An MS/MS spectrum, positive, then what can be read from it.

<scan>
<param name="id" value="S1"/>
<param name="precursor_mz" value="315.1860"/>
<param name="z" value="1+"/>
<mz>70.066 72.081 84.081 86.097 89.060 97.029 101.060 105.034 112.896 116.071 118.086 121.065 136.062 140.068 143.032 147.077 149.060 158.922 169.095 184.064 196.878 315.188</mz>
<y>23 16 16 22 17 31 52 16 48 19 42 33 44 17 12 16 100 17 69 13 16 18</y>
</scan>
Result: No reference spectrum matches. No confident formula. By mass alone: 118.086 C5H12NO2+, 116.071 C5H10NO2+, 101.060 C5H9O2+, 97.029 C5H5O2+, 89.060 C4H9O2+, 86.097 C5H12N+, 84.081 C5H10N+, 72.081 C4H10N+, 70.066 C4H8N+. Commonly read as 89.060 (polyethylene glycol unit), 86.097 (leucine or isoleucine immonium), 84.081 (lysine or pipecolate immonium), though other structures fit. tR 15 s.

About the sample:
Species: Mus musculus
Instrument: Q Exactive
Material: feces
Method: C18 positive mode DDA Q Exactive
Project: Maternal Infant Mouse Antibiotics
Accession: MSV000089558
